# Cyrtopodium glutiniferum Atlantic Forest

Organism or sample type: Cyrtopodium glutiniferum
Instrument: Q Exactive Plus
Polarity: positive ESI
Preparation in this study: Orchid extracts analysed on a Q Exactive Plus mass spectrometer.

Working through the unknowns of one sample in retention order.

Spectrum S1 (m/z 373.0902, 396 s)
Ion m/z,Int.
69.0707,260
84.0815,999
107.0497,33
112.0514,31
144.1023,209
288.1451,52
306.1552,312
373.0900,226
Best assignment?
Low-mass fragments fit 144.1023 C7H14NO2+, 84.0815 C5H10N+. Possible markers: 84.0815 (lysine or pipecolate immonium).

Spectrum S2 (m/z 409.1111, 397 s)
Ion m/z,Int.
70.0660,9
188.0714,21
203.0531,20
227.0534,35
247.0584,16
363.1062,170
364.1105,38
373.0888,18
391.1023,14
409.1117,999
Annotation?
Ion C17H22NaO10+, likely [M+Na]+ of C17H22O10; structure open. Estimated probability 0.87.
Assigned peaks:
203.0531 = C6H12NaO6+
227.0534 = C8H12NaO6+ (C9H10O4 lost)
247.0584 = C11H12NaO5+ (C6H10O5 lost)
363.1062 = C16H20NaO8+ (CH2O2 lost)
391.1023 = C17H20NaO9+ (H2O lost)
409.1117 = C17H22NaO10+ precursor

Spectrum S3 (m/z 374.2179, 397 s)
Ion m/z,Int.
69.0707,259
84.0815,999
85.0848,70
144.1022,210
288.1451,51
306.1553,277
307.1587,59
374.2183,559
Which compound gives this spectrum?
Ion formula probably C18H32NO7+. Estimated probability 0.66.
Assigned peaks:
69.0707 = C5H9+
84.0815 = C5H10N+
144.1022 = C7H14NO2+
288.1451 = C13H22NO6+ (C5H10O lost)
306.1553 = C13H24NO7+ (C5H8 lost)
374.2183 = C18H32NO7+ precursor

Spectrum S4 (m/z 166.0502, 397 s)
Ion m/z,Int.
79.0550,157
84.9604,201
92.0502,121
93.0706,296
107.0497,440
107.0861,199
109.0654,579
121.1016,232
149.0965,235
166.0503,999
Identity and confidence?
Ion formula probably C8H8NO3+. This scan alone may not settle the call. Much of the strong signal is not assigned to this ion.

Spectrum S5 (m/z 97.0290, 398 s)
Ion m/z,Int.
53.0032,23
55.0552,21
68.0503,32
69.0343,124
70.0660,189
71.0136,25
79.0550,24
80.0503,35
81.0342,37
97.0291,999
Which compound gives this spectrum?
Mass differences fit CO to 69.0343. Low-mass fragments fit 81.0342 C5H5O+, 71.0136 C3H3O2+.

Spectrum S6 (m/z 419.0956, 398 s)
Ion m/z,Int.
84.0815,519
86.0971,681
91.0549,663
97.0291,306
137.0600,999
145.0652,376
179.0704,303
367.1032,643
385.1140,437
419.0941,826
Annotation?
Low-mass fragments fit 145.0652 C10H9O+, 97.0291 C5H5O2+, 91.0549 C7H7+, 86.0971 C5H12N+, 84.0815 C5H10N+. Possible markers: 91.0549 (benzyl or tropylium), 86.0971 (leucine or isoleucine immonium), 84.0815 (lysine or pipecolate immonium).

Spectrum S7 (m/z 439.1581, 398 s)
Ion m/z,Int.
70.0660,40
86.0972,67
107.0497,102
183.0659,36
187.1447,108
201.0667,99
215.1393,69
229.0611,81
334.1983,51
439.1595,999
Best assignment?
Low-mass fragments fit 107.0497 C7H7O+, 86.0972 C5H12N+. Possible markers: 86.0972 (leucine or isoleucine immonium).

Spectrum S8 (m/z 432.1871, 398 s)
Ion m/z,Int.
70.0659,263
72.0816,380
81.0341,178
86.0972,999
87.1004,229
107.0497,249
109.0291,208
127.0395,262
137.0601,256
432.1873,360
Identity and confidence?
Low-mass fragments fit 127.0395 C6H7O3+, 109.0291 C6H5O2+, 107.0497 C7H7O+, 86.0972 C5H12N+, 81.0341 C5H5O+, 70.0659 C4H8N+. Possible markers: 86.0972 (leucine or isoleucine immonium), 70.0659 (proline immonium).

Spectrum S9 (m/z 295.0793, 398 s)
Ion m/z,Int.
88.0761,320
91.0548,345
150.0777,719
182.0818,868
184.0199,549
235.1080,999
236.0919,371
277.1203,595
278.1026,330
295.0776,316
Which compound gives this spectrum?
Low-mass fragments fit 150.0777 C6H8N5+, 91.0548 C7H7+, 88.0761 C4H10NO+. Possible markers: 91.0548 (benzyl or tropylium).

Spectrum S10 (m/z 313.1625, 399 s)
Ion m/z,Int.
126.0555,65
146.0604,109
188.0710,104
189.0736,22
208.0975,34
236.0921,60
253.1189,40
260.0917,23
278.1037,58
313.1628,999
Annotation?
Low-mass fragments fit 146.0604 C9H8NO+, 126.0555 C6H8NO2+.

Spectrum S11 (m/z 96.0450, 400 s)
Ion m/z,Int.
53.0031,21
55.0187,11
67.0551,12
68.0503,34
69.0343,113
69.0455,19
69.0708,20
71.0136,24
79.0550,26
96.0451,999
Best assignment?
Mass differences fit HCN to 69.0343, CO to 68.0503.

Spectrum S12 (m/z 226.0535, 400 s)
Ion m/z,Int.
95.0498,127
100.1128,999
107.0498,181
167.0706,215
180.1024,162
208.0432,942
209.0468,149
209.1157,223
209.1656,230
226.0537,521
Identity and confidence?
Mass differences fit H2O to 208.0432. Low-mass fragments fit 107.0498 C7H7O+, 95.0498 C6H7O+.

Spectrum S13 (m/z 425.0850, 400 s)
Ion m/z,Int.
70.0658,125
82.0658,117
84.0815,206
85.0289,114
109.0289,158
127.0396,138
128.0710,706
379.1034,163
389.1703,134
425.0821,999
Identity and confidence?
Low-mass fragments fit 128.0710 C6H10NO2+, 127.0396 C6H7O3+, 109.0289 C6H5O2+, 85.0289 C4H5O2+, 84.0815 C5H10N+, 82.0658 C5H8N+, 70.0658 C4H8N+. Possible markers: 84.0815 (lysine or pipecolate immonium), 70.0658 (proline immonium).

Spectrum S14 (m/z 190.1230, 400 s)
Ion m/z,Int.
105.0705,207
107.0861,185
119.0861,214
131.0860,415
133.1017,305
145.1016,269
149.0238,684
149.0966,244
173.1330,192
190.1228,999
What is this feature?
Ion formula probably C12H16NO+. Estimated probability 0.79.
Assigned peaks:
105.0705 = C8H9+ (C4H7NO lost)
107.0861 = C8H11+ (C4H5NO lost)
119.0861 = C9H11+ (C3H5NO lost)
131.0860 = C10H11+ (C2H5NO lost)
133.1017 = C10H13+ (C2H3NO lost)
145.1016 = C11H13+ (CH3NO lost)
149.0966 = C10H13O+ (C2H3N lost)
190.1228 = C12H16NO+ precursor

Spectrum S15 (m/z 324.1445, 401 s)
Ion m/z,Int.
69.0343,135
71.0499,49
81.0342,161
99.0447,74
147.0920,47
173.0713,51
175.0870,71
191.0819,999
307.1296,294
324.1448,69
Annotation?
Low-mass fragments fit 173.0713 C10H9N2O+, 99.0447 C5H7O2+, 81.0342 C5H5O+.
